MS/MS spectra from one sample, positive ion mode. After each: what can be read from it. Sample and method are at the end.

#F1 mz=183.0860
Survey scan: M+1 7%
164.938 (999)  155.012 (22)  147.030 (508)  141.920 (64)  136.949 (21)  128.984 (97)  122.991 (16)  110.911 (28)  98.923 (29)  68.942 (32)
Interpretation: Best ion formula, uncertain: C6H15O6+. This scan alone may not settle the call. Some main peaks are unassigned, so the spectrum may be mixed. Retention time: 30.4 min. Collision energy 35.

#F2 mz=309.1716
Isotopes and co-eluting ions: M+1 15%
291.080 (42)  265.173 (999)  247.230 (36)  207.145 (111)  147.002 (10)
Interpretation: Formula candidates: C17H26ClN2O+ (55% of fragment height). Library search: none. Retention time: 31.1 min. Collision energy 35.

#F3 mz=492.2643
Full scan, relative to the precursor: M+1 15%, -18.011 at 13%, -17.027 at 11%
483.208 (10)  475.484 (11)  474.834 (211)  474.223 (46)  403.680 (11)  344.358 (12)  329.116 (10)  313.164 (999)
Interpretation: Formula candidates: C19H42NO13+ (46% of fragment height); C23H44NO6P2+ (50% of fragment height). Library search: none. Retention time: 31.8 min. Collision energy 35.

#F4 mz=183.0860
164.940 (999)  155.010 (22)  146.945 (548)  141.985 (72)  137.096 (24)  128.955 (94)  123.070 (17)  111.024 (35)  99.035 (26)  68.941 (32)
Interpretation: Best ion formula, uncertain: C6H15O6+. Some main peaks are unassigned, so the spectrum may be mixed. The spectrum may be mixed. Retention time: 32.1 min. Collision energy 35.

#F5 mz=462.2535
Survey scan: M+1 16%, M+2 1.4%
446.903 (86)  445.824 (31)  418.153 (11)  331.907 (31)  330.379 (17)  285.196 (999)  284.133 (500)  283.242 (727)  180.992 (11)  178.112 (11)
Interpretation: No formula scored well. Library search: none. Retention time: 32.2 min. Collision energy 35.

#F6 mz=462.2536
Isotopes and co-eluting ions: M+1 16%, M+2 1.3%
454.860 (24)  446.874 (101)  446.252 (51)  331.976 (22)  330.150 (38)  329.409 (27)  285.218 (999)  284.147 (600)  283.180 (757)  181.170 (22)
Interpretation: No formula scored well. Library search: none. Retention time: 32.3 min. Collision energy 35.

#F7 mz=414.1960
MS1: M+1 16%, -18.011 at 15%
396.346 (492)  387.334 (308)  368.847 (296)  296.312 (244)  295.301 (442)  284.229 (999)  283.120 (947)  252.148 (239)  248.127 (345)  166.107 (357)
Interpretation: No formula scored well. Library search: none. Retention time: 32.3 min. Collision energy 35.

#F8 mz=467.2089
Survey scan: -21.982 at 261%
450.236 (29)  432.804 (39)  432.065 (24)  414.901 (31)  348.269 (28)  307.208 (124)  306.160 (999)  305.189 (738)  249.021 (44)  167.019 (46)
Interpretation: Formula candidates: C23H32N4NaO3S+ (61% of fragment height). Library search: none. Retention time: 32.6 min. Collision energy 35.

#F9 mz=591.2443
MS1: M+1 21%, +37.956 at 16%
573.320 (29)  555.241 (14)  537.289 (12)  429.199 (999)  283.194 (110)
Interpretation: Formula candidates: C24H40N4O11P+ (84% of fragment height). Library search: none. Retention time: 33.1 min. Collision energy 35.

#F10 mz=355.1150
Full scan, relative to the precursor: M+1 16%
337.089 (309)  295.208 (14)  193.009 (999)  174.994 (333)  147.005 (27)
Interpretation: Best ion formula, uncertain: C18H20NaO6+. This scan alone may not settle the call. Retention time: 33.3 min. Collision energy 35.

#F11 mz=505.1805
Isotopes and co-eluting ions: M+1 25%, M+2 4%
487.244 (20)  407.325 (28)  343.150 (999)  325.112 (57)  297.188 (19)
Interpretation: Formula candidates: C24H29N2O10+ (73% of fragment height). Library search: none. Retention time: 33.6 min. Collision energy 35.

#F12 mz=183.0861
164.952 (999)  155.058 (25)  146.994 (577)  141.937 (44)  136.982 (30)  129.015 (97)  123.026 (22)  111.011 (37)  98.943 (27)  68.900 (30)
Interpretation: Best ion formula, uncertain: C6H15O6+. Some main peaks are unassigned, so the spectrum may be mixed. The spectrum may be mixed. Retention time: 34.3 min. Collision energy 35.

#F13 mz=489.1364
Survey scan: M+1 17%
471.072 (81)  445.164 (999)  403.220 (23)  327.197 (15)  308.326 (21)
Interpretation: Formula candidates: C28H25O6S+ (59% of fragment height). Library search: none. Retention time: 34.5 min. Collision energy 35.

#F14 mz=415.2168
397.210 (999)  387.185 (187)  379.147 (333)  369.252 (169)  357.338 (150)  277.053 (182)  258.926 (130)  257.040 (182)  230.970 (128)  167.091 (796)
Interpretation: No formula scored well. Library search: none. The spectrum may be mixed. Retention time: 34.7 min. Collision energy 35.

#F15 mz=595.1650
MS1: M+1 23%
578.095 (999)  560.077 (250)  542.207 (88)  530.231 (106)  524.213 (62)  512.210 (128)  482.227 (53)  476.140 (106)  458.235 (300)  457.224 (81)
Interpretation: The ion is C27H31O15+. This scan alone may not settle the call. Some main peaks are unassigned, so the spectrum may be mixed. Retention time: 34.7 min. Collision energy 35.

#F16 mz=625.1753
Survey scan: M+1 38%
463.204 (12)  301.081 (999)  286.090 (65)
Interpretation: Best ion formula, uncertain: C28H33O16+. This scan alone may not settle the call. Some main peaks are unassigned, so the spectrum may be mixed. Retention time: 34.7 min. Collision energy 35.

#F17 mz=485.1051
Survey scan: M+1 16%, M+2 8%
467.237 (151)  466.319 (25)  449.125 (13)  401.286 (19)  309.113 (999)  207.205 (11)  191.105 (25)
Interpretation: Best ion formula, uncertain: C22H22NaO11+. Retention time: 34.8 min. Collision energy 35.
Annotated peaks: 309.113 = C19H17O4+
Possible structures for C22H22O11 [M+Na]+ (probability): Tectoridin, COc1c(OC2OC(CO)C(O)C(O)C2O)cc2occ(-c3ccc(O)cc3)c(=O)c2c1O (0.12); none of these (0.88)

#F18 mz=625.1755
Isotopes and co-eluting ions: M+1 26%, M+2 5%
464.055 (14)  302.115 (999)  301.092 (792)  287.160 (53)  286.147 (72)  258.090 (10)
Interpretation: Best ion formula, uncertain: C28H33O16+. This scan alone may not settle the call. Retention time: 34.8 min. Collision energy 35.
Annotated peaks: 301.092 = C13H17O8+; 302.115 = C17H18O5+•

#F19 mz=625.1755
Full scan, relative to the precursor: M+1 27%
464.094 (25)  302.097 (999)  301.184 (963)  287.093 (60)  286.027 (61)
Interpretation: Best ion formula, uncertain: C28H33O16+. This scan alone may not settle the call. Retention time: 34.9 min. Collision energy 35.

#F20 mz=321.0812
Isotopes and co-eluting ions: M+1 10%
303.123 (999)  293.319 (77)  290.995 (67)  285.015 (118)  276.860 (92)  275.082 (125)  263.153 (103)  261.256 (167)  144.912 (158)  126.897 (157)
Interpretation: Best ion formula, uncertain: C12H17O10+. This ion alone may not settle the call. Some main peaks are unassigned, so the spectrum may be mixed. Retention time: 34.9 min. Collision energy 35.

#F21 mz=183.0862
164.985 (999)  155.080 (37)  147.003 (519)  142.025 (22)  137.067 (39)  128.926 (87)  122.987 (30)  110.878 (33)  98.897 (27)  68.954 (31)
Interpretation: Best ion formula, uncertain: C6H15O6+. Some main peaks are unassigned, so the spectrum may be mixed. Retention time: 35.0 min. Collision energy 35.

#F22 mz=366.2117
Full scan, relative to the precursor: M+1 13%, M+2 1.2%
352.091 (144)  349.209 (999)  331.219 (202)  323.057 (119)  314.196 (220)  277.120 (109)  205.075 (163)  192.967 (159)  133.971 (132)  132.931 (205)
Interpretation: Best ion formula, uncertain: C16H32NO8+. Retention time: 35.1 min. Collision energy 35.

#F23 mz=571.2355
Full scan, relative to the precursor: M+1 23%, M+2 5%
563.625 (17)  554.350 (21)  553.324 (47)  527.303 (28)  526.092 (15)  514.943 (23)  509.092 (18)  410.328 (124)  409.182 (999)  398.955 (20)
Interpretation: Neutral losses: C6H10O5 to 409.182. Formula candidates: C31H39O8S+ (33% of fragment height); C25H40NaO13+ (33% of fragment height). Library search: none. Retention time: 35.3 min. Collision energy 35.

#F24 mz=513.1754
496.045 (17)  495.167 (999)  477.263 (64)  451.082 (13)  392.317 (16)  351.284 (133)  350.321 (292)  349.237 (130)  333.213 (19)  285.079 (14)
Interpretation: Formula candidates: C22H34NaO10S+ (44% of fragment height). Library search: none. Retention time: 35.5 min. Collision energy 35.

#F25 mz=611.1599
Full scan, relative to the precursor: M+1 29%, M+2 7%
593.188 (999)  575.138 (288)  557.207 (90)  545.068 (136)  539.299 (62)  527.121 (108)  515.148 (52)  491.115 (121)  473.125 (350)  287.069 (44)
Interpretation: Best ion formula, uncertain: C27H31O16+. Some main peaks are unassigned, so the spectrum may be mixed. Retention time: 35.6 min. Collision energy 35.

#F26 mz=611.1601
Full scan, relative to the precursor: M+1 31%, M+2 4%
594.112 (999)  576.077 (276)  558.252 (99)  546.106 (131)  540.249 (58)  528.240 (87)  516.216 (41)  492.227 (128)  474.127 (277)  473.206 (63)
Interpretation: Best ion formula, uncertain: C27H31O16+. This scan alone may not settle the call. Some main peaks are unassigned, so the spectrum may be mixed. Retention time: 35.7 min. Collision energy 35.

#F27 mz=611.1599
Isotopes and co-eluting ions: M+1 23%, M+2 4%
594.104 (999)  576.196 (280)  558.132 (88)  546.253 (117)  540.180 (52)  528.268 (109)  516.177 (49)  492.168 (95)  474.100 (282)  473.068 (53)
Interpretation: Best ion formula, uncertain: C27H31O16+. This scan alone may not settle the call. Some main peaks are unassigned, so the spectrum may be mixed. Retention time: 35.8 min. Collision energy 35.

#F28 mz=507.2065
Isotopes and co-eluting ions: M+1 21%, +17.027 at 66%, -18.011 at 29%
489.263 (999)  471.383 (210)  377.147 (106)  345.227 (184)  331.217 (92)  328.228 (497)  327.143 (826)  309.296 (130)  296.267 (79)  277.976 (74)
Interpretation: Best ion formula, uncertain: C22H35O13+. Some main peaks are unassigned, so the spectrum may be mixed. Retention time: 35.9 min. Collision energy 35.

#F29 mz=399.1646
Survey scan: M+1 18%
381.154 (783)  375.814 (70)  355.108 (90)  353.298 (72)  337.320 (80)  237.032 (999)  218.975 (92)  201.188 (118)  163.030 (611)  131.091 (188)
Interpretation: Neutral losses: H2O to 381.154. No formula scored well. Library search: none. Retention time: 36.1 min. Collision energy 35.

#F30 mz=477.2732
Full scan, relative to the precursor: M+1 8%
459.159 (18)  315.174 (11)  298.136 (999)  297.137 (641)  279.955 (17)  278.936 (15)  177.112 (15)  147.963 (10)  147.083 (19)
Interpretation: Formula candidates: C29H37N2O4+ (76% of fragment height). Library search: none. Retention time: 36.2 min. Collision energy 35.

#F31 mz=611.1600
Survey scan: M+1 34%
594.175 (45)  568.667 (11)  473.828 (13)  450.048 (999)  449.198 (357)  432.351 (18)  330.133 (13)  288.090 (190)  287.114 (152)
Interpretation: The ion is C27H31O16+. This scan alone may not settle the call. Some main peaks are unassigned, so the spectrum may be mixed. Retention time: 36.5 min. Collision energy 35.

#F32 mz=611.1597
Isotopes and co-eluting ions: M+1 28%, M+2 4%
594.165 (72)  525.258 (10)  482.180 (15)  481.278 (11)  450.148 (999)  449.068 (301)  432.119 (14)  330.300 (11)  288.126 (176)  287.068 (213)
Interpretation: The ion is C27H31O16+. This scan alone may not settle the call. Retention time: 36.6 min. Collision energy 35.

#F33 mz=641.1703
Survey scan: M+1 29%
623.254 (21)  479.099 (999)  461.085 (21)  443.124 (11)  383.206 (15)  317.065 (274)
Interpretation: Best ion formula, uncertain: C28H33O17+. This scan alone may not settle the call. Retention time: 36.6 min. Collision energy 35.
Annotated peaks: 317.065 = C16H13O7+; 479.099 = C25H19O10+
Possible structures for C28H33O17 [M]+ (probability): Petunidin 3,5-O-diglucoside, COc1cc(-c2[o+]c3cc(O)cc(OC4OC(CO)C(O)C(O)C4O)c3cc2OC2OC(CO)C(O)C(O)C2O)cc(O)c1O (0.24); COc1cc(-c2[o+]c3cc(OC4OC(CO)C(O)C(O)C4O)cc(O)c3cc2OC2OC(CO)C(O)C(O)C2O)cc(O)c1O (0.04); none of these (0.72)

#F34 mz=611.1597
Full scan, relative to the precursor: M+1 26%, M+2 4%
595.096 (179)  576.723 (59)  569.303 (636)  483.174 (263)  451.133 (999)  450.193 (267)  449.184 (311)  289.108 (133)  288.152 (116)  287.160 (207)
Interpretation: The ion is C27H31O16+. This scan alone may not settle the call. Retention time: 36.6 min. Collision energy 35.

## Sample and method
Listed for the study as a whole: Petroselinum crispum, blank sample
Mass spectrometer: LTQ-FT (Thermo Fisher Scientific)
Run details: treatment: greenhouse grown, 15N labeled; cultivar: Paramount; organism: Petroselinum crispum; tissue: shoot
Title: LC-MS analysis of parsley
